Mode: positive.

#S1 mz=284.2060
#1 57.0704(54) (C4H9+)
#2 81.0700(64) (C6H9+)
#3 84.9598(56)
#4 89.0598(733) (C4H9O2+)
#5 95.0857(55) (C7H11+)
#6 99.0442(55) (C5H7O2+)
#7 121.1011(50)
#8 123.1169(53) (C9H15+)
#9 133.0858(662)
#10 177.1122(116)
#11 189.0430(56)
#12 239.1489(999) (C10H23O6+ loss of C2H7N)
#13 253.0857(218)
#14 266.1394(111)
Annotation: Likely formula C12H26O6 ([M+NH4]+, ion C12H30NO6+). Class: Organooxygen compounds. Retention 0.7 min.
Ranked candidates for C12H26O6 [M+NH4]+: 3,6,9,12,15-Pentaoxaheptadecan-1-ol, CCOCCOCCOCCOCCOCCO 0.54; something else 0.46

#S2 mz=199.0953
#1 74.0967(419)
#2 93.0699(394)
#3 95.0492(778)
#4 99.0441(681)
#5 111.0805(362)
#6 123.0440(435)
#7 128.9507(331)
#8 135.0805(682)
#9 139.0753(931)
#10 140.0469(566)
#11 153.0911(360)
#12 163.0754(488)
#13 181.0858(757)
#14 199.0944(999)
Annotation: Mass differences fit H2O to 181.0858, 2 H2O to 163.0754, C2H4O2 to 139.0753, CH2O2 + H2O to 135.0805. Fragments with one fitting formula: 93.0699 C7H9+. Retention 0.7 min.

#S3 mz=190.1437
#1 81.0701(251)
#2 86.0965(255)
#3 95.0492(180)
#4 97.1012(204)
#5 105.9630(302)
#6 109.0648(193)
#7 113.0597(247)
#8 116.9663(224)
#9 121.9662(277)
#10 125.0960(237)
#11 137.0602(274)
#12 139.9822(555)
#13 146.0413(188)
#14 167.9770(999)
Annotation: The ion is C9H20NO3+. This scan alone may not settle the call. Much of the strong signal is not assigned to this ion. Retention 0.7 min.

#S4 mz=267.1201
#1 81.0697(32) (C6H9+)
#2 93.0696(16) (C7H9+)
#3 95.0489(38) (C6H7O+)
#4 95.0854(47) (C7H11+)
#5 99.0442(39) (C5H7O2+)
#6 107.0854(20) (C8H11+)
#7 109.0646(19) (C7H9O+)
#8 123.0801(19)
#9 209.0786(114) (C9H14NaO4+ loss of C3H6O)
#10 209.1166(41) (C12H17O3+ loss of H3NaO2)
#11 225.1095(20) (C10H18NaO4+ loss of C2H2O)
#12 227.0209(17)
#13 231.1378(17)
#14 267.1195(999) (C12H20NaO5+ precursor)
Annotation: Best ion formula, uncertain: C12H20NaO5+. Retention 0.7 min.

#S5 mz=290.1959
#1 84.9599(284)
#2 95.0494(102) (C6H7O+)
#3 109.0650(115) (C7H9O+)
#4 123.0440(628) (C7H7O2+)
#5 137.0599(327) (C8H9O2+)
#6 139.0390(999) (C7H7O3+)
#7 147.0440(225) (C9H7O2+)
#8 165.0546(205)
#9 192.9106(271)
#10 205.9904(130)
#11 220.9064(238)
#12 248.9003(480)
#13 266.9109(373)
#14 267.9890(97)
Annotation: Best ion formula, uncertain: C14H28NO5+. This scan alone may not settle the call. Retention 0.7 min.

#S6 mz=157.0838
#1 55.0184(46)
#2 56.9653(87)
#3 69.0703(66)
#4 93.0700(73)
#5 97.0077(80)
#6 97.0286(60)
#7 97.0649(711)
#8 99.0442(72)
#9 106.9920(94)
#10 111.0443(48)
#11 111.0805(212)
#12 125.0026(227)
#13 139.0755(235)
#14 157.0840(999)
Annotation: Best ion formula, uncertain: C6H14NaO3+. This scan alone may not settle the call. Retention 0.8 min.

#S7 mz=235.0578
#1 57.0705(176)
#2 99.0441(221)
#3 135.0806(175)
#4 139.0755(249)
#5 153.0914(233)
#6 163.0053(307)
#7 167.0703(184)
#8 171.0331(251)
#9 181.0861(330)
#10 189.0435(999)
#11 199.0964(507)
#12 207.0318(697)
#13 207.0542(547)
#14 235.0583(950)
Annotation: Best ion formula, uncertain: C10H12NaO5+. This scan alone may not settle the call. Much of the strong signal is not assigned to this ion. Retention 0.7 min.

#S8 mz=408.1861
#1 167.0704(999) (C9H11O3+)
#2 193.0860(65) (C11H13O3+)
#3 211.0967(166) (C11H15O4+)
#4 229.1068(100) (C11H17O5+)
Annotation: [M+NH4]+ of C17H26O10; a weak lead is COc1cc(CC(O)CO)cc(OC)c1OC1OC(CO)C(O)C(O)C1O or something close to it. Retention 0.7 min.
Ranked candidates for C17H26O10 [M+NH4]+: COc1cc(CC(O)CO)cc(OC)c1OC1OC(CO)C(O)C(O)C1O 0.53; Todatriol glucoside, COc1cc(CC(O)COC2OC(CO)C(O)C(O)C2O)cc(O)c1OC 0.10; COc1cc(CC(O)COC2OC(CO)C(O)C(O)C2O)cc(OC)c1O 0.06; something else 0.31

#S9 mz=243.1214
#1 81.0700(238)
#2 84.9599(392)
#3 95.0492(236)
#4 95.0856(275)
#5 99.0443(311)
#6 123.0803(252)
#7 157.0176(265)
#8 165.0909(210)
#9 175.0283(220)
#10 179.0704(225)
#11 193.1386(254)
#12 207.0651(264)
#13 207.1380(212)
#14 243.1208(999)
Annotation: Fragments with one fitting formula: 99.0443 C5H7O2+, 95.0856 C7H11+, 81.0700 C6H9+. Retention 0.7 min.

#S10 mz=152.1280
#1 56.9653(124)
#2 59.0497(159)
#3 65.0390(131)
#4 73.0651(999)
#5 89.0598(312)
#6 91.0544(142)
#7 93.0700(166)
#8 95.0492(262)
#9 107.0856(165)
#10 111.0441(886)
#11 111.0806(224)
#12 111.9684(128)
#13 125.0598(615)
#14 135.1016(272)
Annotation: Tentatively 2-(2-Ethoxyethoxy)ethanol, CCOCCOCCO (C6H14O3, [M+NH4]+). Much of the strong signal is not assigned to this ion. Retention 0.7 min.

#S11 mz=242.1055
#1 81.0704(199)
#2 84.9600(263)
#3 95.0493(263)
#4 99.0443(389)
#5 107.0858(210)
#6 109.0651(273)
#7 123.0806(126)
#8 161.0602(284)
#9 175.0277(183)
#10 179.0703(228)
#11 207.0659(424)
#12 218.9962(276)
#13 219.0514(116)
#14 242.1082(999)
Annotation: Fragments with one fitting formula: 109.0651 C7H9O+, 107.0858 C8H11+, 81.0704 C6H9+. Retention 0.8 min.

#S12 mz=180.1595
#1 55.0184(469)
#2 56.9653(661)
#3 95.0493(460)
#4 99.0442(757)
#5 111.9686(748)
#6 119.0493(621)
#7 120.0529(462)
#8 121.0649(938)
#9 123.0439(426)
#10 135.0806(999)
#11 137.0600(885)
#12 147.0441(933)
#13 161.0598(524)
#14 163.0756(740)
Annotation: Best ion formula, uncertain: C8H22NO3+. Another ion of the same compound would help confirm this. Much of the strong signal is not assigned to this ion. Retention 0.7 min.

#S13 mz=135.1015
#1 56.9653(143)
#2 59.0496(364) (C3H7O+ loss of C3H8O2)
#3 73.0651(999) (C4H9O+ loss of C2H6O2)
#4 79.0179(32)
#5 79.0544(69)
#6 89.0598(141) (C4H9O2+ loss of C2H6O)
#7 91.0543(390)
#8 93.0700(44)
#9 95.0491(31)
#10 107.0491(40)
#11 107.0855(141)
#12 112.0283(31)
Annotation: Likely formula C6H14O3 ([M+H]+, ion C6H15O3+). This scan alone may not settle the call. Retention 0.7 min.
Ranked candidates for C6H14O3 [M+H]+: 2-(2-Ethoxyethoxy)ethanol, CCOCCOCCO 0.41; something else 0.59

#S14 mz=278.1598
#1 95.0492(85) (C6H7O+)
#2 99.0442(86) (C5H7O2+)
#3 109.0647(99) (C7H9O+)
#4 116.0706(101)
#5 123.0442(364) (C7H7O2+)
#6 139.0746(86) (C8H11O2+)
#7 149.0238(999) (C8H5O3+)
#8 191.0586(85)
#9 207.1019(239) (C12H15O3+ loss of H9NO3)
#10 213.9219(95)
#11 215.0227(107)
#12 215.0586(198)
#13 225.1122(225) (C12H17O4+ loss of 2 H2O + NH3)
#14 243.1221(87) (C12H19O5+ loss of H2O + NH3)
Annotation: Likely formula C12H20O6 ([M+NH4]+, ion C12H24NO6+). Retention 0.7 min.

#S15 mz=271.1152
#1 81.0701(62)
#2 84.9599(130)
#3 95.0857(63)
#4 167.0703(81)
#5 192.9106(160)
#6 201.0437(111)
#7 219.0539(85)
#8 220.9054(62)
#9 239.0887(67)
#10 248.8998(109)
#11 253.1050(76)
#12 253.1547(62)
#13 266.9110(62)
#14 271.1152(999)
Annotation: The ion is C11H20NaO6+. This scan alone may not settle the call. Retention 0.7 min.

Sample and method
Organism: Homo sapiens
MS platform: Q Exactive
Study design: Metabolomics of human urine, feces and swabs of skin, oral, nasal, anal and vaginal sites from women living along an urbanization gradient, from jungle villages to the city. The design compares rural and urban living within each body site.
Sample metadata: extract: ethanol-water (9:1); clinical group: healthy; material: anal region; method: C18 positive ESI, Q Exactive
Dataset: Amerindians UrbanizationGradient
